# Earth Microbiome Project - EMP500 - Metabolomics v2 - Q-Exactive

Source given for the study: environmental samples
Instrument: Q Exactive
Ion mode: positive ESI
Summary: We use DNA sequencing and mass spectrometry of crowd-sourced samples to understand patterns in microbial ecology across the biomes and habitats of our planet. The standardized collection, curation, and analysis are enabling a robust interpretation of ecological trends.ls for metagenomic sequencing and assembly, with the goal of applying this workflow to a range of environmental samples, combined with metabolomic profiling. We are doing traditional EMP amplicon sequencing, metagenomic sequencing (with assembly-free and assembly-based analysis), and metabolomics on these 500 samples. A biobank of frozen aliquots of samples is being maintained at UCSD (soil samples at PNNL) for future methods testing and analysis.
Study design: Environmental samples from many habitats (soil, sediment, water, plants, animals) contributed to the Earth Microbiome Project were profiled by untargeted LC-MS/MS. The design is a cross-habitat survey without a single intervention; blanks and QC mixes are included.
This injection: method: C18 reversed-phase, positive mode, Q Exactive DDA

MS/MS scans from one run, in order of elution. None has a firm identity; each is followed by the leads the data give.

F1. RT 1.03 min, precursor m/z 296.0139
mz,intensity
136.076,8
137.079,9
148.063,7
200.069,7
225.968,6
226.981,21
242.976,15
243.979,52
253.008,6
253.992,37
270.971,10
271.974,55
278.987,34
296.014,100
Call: Losses from the precursor: NH3 to 278.987, HNCO to 253.008.

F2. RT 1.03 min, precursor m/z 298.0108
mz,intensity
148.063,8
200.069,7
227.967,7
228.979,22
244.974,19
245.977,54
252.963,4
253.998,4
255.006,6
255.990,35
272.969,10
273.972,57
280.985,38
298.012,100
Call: Losses from the precursor: NH3 to 280.985, HNCO to 255.006.

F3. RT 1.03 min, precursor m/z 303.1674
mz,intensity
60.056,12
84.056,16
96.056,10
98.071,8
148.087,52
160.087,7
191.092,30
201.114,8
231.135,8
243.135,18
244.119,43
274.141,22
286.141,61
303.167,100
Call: Ion C13H19N8O+, likely [M+H]+ of C13H18N8O; structure open.
Peak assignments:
- m/z 303.167 precursor
- m/z 286.141 C13H16N7O+ (NH3 lost)
- m/z 274.141 C12H16N7O+ (CH3N lost)
- m/z 244.119 C12H14N5O+ (CH5N3 lost)
- m/z 243.135 C12H15N6+ (CH4N2O lost)
- m/z 231.135 C11H15N6+ (C2H4N2O lost)
- m/z 201.114 C11H13N4+
- m/z 191.092 C9H11N4O+
- m/z 160.087 C9H10N3+
- m/z 148.087 C8H10N3+
- m/z 98.071 C4H8N3+
- m/z 96.056 C4H6N3+
- m/z 84.056 C3H6N3+

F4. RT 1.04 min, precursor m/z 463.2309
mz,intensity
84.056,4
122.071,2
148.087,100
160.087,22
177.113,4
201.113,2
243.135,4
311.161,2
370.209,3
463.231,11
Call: Tentatively N=c1[nH]cc(C2C(CNC(=O)c3ccc[nH]3)C(CNC(=O)c3ccc[nH]3)C2c2c[nH]c(=N)[nH]2)[nH]1 (C22H26N10O2, [M+H]+). Class: Carboxylic acids and derivatives.
Candidates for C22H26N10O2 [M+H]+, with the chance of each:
- N=c1[nH]cc(C2C(CNC(=O)c3ccc[nH]3)C(CNC(=O)c3ccc[nH]3)C2c2c[nH]c(=N)[nH]2)[nH]1 (64%)
- not listed (36%)
Peak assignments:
- m/z 463.231 precursor
- m/z 160.087 C9H10N3+
- m/z 148.087 C8H10N3+
- m/z 84.056 C3H6N3+

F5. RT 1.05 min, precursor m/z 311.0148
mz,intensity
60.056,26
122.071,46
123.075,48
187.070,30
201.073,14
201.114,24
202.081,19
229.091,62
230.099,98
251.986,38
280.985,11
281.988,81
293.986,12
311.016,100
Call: No annotation.

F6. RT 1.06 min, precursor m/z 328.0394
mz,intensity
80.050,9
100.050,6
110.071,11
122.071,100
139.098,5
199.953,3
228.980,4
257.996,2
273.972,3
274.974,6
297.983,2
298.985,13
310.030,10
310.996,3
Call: Ion C11H15BrN5O2+, likely [M+H]+ of C11H14BrN5O2; structure open.
Peak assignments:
- m/z 310.030 C11H13BrN5O+ (H2O lost)
- m/z 139.098 C6H11N4+
- m/z 122.071 C6H8N3+
- m/z 110.071 C5H8N3+
- m/z 100.050 C3H6N3O+
- m/z 80.050 C5H6N+

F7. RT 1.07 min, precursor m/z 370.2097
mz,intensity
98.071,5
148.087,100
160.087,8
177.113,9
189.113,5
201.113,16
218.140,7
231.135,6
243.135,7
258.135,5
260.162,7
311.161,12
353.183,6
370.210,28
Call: Ion C17H24N9O+, likely [M+H]+ of C17H23N9O; structure open. Class: Carboxylic acids and derivatives.
Peak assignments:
- m/z 370.210 precursor
- m/z 353.183 C17H21N8O+ (NH3 lost)
- m/z 311.161 C16H19N6O+ (CH5N3 lost)
- m/z 260.162 C12H18N7+
- m/z 258.135 C13H16N5O+
- m/z 243.135 C12H15N6+
- m/z 231.135 C11H15N6+
- m/z 218.140 C11H16N5+
- m/z 201.113 C11H13N4+
- m/z 189.113 C10H13N4+
- m/z 160.087 C9H10N3+
- m/z 148.087 C8H10N3+
- m/z 98.071 C4H8N3+

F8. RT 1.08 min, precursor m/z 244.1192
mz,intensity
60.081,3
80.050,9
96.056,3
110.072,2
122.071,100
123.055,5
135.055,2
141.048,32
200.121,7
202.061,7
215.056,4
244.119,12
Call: Ion formula probably C12H14N5O+.
Peak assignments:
- m/z 244.119 precursor
- m/z 123.055 C6H7N2O+
- m/z 122.071 C6H8N3+
- m/z 80.050 C5H6N+

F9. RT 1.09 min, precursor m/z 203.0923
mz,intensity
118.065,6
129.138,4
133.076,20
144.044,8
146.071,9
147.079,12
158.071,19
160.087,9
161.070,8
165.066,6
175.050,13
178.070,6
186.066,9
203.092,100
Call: Ion C10H11N4O+, likely [M+H]+ of C10H10N4O; structure open.
Peak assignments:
- m/z 203.092 precursor
- m/z 186.066 C10H8N3O+ (NH3 lost)
- m/z 161.070 C9H9N2O+ (CH2N2 lost)
- m/z 160.087 C9H10N3+ (HNCO lost)
- m/z 158.071 C9H8N3+ (CH3NO lost)
- m/z 147.079 C8H9N3+•
- m/z 146.071 C8H8N3+ (C2H3NO lost)
- m/z 144.044 C9H6NO+ (CH5N3 lost)
- m/z 133.076 C8H9N2+ (C2H2N2O lost)
- m/z 118.065 C8H8N+ (C2H3N3O lost)

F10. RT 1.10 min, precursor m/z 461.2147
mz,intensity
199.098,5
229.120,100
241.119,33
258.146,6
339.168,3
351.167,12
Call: Unknown.

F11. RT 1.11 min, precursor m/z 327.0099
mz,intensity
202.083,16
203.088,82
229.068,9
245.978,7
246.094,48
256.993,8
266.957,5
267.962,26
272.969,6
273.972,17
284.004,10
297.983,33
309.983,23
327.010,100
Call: Losses from the precursor: NH3 to 309.983, HNCO to 284.004.

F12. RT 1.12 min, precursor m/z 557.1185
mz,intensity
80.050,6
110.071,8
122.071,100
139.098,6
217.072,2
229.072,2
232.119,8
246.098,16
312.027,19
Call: Fragments with one fitting formula: 139.098 C6H11N4+, 122.071 C6H8N3+, 110.071 C5H8N3+, 80.050 C5H6N+.

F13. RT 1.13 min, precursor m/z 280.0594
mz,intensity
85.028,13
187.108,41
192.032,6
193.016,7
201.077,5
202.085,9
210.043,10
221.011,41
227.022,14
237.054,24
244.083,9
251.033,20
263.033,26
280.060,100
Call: Ion C11H11ClN5O2+, likely [M+H]+ of C11H10ClN5O2; structure open. Class: Pyrroloazepines.
Peak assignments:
- m/z 280.060 precursor
- m/z 263.033 C11H8ClN4O2+ (NH3 lost)
- m/z 251.033 C10H8ClN4O2+ (CH3N lost)
- m/z 244.083 C11H10N5O2+ (HCl lost)
- m/z 237.054 C10H10ClN4O+ (HNCO lost)
- m/z 221.011 C10H6ClN2O2+ (CH5N3 lost)
- m/z 210.043 C9H9ClN3O+ (C2H2N2O lost)
- m/z 202.085 C10H10N4O+•
- m/z 201.077 C10H9N4O+ (CH2ClNO lost)
- m/z 193.016 C9H6ClN2O+ (C2H5N3O lost)
- m/z 192.032 C9H7ClN3+ (C2H4N2O2 lost)
- m/z 85.028 C4H5O2+

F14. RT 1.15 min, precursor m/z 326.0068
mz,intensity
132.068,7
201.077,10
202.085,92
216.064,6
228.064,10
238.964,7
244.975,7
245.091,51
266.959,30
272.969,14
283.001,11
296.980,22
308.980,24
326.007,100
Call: Losses from the precursor: NH3 to 308.980, HNCO to 283.001.

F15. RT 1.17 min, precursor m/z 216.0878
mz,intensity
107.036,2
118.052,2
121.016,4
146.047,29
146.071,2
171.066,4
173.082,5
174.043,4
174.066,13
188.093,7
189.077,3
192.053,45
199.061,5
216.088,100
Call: Ion C10H10N5O+, likely [M+H]+ of C10H9N5O; structure open.
Candidates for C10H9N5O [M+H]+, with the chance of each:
- Cc1nc2cc3nc(N)[nH]c(=O)c3cc2[nH]1 (30%)
- not listed (70%)
Peak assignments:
- m/z 216.088 precursor
- m/z 199.061 C10H7N4O+ (NH3 lost)
- m/z 189.077 C9H9N4O+ (HCN lost)
- m/z 188.093 C9H10N5+ (CO lost)
- m/z 174.066 C9H8N3O+ (CH2N2 lost)
- m/z 173.082 C9H9N4+ (HNCO lost)
- m/z 171.066 C9H7N4+ (CH3NO lost)
- m/z 146.071 C8H8N3+ (C2H2N2O lost)
- m/z 146.047 C8H6N2O+•
